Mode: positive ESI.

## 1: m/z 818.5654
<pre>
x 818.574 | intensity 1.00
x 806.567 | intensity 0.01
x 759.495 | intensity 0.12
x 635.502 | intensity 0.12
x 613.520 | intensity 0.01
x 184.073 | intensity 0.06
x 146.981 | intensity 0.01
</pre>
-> Ion C45H82NNaO8P+, likely [M+Na]+ of C45H82NO8P; structure open. This scan alone may not settle the call. Estimated probability 0.72. tR 6.7 min.
Peak assignments: 818.574 C45H82NNaO8P+ (precursor); 759.495 C42H73NaO8P+ (loss of C3H9N); 146.981 C2H5NaO4P+

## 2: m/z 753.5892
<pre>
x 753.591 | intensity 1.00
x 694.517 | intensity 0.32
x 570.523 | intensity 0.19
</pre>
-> Probably SM 36:1;O2, C41H83N2O6P, as [M+Na]+. Estimated probability 0.90. tR 6.6 min.
Peak assignments: 753.591 C41H83N2NaO6P+ (precursor); 694.517 C38H74NNaO6P+ (loss of C3H9N)

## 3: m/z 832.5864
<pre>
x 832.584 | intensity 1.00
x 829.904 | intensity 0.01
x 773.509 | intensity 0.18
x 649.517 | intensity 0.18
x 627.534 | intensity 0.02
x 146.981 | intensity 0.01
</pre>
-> Ion C46H84NNaO8P+, likely [M+Na]+ of C46H84NO8P; structure open. Estimated probability 0.80. tR 7.0 min.
Peak assignments: 832.584 C46H84NNaO8P+ (precursor); 773.509 C43H75NaO8P+ (loss of C3H9N); 146.981 C2H5NaO4P+

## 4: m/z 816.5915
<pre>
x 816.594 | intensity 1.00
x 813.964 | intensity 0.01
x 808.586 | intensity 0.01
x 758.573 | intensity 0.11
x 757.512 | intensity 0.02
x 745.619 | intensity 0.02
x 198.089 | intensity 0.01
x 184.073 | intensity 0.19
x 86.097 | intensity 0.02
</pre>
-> Ion C48H83NO7P+, likely [M+H]+ of C48H82NO7P; structure open. Estimated probability 0.78. tR 6.6 min.
Peak assignments: 816.594 C48H83NO7P+ (precursor); 757.512 C45H74O7P+ (loss of C3H9N); 198.089 C6H17NO4P+; 184.073 C5H15NO4P+; 86.097 C5H12N+

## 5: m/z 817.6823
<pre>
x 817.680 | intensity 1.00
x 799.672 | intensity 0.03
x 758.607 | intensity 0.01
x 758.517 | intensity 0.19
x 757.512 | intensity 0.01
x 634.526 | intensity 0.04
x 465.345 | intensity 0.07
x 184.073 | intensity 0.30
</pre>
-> Probably SM 41:1;O3, C46H93N2O7P, as [M+H]+. Estimated probability 0.75. tR 7.4 min.
Peak assignments: 817.680 C46H94N2O7P+ (precursor); 799.672 C46H92N2O6P+ (loss of H2O); 758.607 C43H85NO7P+ (loss of C3H9N); 465.345 C23H50N2O5P+; 184.073 C5H15NO4P+

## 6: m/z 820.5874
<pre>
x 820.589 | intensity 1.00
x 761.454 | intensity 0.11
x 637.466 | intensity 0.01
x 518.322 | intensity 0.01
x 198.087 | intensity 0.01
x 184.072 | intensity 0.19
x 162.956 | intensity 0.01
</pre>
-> Tentative composition C47H83NO8P+. Estimated probability 0.82. tR 6.3 min.
Peak assignments: 820.589 C47H83NO8P+ (precursor); 198.087 C6H17NO4P+; 184.072 C5H15NO4P+

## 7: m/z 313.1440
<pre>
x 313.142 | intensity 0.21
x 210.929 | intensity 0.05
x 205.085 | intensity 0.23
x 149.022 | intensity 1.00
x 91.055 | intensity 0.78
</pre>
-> [M+H]+ of C19H20O4; probably Benzyl butyl phthalate, CCCCOC(=O)c1ccccc1C(=O)OCc1ccccc1 or a near isomer. Estimated probability 0.81. tR 7.8 min.
Structure candidates for C19H20O4 [M+H]+, most likely first: Benzyl butyl phthalate, CCCCOC(=O)c1ccccc1C(=O)OCc1ccccc1, p=0.45; other, p=0.55
Peak assignments: 313.142 C19H21O4+ (precursor); 205.085 C12H13O3+; 149.022 C8H5O3+; 91.055 C7H7+

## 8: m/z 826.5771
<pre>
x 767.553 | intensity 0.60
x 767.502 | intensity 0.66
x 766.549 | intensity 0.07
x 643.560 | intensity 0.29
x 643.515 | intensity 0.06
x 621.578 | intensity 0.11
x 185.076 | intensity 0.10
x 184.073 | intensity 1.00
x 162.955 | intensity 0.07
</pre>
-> Tentative composition C47H82NNaO7P+. Another ion of the same compound would help confirm this. Estimated probability 0.88. tR 7.8 min.
Peak assignments: 767.502 C44H73NaO7P+ (loss of C3H9N); 766.549 C45H78NNaO5P+ (loss of C2H4O2)

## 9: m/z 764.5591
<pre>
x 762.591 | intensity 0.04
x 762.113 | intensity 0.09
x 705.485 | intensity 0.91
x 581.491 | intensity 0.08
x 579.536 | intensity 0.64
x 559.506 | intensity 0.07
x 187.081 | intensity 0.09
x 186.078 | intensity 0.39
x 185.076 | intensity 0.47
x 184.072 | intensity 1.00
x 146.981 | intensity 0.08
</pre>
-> Tentative composition C42H80NNaO7P+. Class: Glycerophospholipids. Estimated probability 0.65. tR 6.8 min.
Peak assignments: 705.485 C39H71NaO7P+ (loss of C3H9N); 146.981 C2H5NaO4P+

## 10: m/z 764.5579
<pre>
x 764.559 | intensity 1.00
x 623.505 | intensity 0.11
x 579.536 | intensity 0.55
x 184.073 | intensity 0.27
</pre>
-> Ion C44H79NO7P+, likely [M+H]+ of C44H78NO7P; structure open. Estimated probability 0.73. tR 6.3 min.
Peak assignments: 764.559 C44H79NO7P+ (precursor); 579.536 C37H71O4+; 184.073 C5H15NO4P+

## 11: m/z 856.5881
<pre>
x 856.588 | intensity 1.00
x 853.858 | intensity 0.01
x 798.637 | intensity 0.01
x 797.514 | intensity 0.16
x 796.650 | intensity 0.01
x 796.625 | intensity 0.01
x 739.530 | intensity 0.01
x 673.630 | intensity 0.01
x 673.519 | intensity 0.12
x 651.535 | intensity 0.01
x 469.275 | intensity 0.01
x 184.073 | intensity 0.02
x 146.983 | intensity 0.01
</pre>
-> Ion C48H84NNaO8P+, likely [M+Na]+ of C48H84NO8P; structure open. Class: Glycerophospholipids. Estimated probability 0.86. tR 7.8 min.
Peak assignments: 856.588 C48H84NNaO8P+ (precursor); 797.514 C45H75NaO8P+ (loss of C3H9N); 673.630 C46H82NaO+

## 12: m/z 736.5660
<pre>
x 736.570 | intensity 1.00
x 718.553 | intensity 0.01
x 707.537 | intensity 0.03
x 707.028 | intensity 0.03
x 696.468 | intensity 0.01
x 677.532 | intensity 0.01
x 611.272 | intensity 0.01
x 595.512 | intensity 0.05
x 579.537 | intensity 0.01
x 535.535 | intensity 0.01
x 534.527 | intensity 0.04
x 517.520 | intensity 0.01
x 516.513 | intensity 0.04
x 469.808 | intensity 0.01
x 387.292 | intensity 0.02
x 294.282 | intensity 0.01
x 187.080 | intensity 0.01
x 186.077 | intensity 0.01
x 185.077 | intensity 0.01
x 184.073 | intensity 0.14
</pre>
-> Ranked ion formulas (unconfirmed): C41H79NNaO8+, score 0.10. tR 6.3 min.

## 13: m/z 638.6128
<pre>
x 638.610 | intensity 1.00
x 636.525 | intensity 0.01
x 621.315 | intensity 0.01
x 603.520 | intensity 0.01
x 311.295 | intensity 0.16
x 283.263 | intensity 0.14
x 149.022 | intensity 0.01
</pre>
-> Tentative composition C40H80NO4+. Estimated probability 0.76. tR 7.7 min.
Peak assignments: 638.610 C40H80NO4+ (precursor); 311.295 C20H39O2+; 283.263 C18H35O2+

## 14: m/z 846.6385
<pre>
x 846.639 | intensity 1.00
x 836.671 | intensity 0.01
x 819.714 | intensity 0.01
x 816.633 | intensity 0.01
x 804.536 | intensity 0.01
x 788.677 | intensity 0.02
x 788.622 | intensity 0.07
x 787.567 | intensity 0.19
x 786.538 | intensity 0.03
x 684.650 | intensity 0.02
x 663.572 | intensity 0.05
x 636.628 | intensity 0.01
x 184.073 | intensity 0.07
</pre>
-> Probably PC O-40:4, C48H90NO7P, as [M+Na]+. This scan alone may not settle the call. Estimated probability 0.75. tR 7.9 min.
Peak assignments: 846.639 C48H90NNaO7P+ (precursor); 788.622 C46H88NNaO5P+ (loss of C2H2O2); 787.567 C45H81NaO7P+ (loss of C3H9N); 636.628 C41H82NO3+

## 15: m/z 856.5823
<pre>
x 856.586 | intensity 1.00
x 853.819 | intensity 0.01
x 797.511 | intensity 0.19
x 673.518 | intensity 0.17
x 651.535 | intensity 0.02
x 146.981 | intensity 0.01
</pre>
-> Ion C48H84NNaO8P+, likely [M+Na]+ of C48H84NO8P; structure open. Estimated probability 0.88. tR 6.9 min.
Peak assignments: 856.586 C48H84NNaO8P+ (precursor); 797.511 C45H75NaO8P+ (loss of C3H9N)

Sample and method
Source: Ovis aries
Dose: high
Material: plasma
Treatment: gestational BPA
Project: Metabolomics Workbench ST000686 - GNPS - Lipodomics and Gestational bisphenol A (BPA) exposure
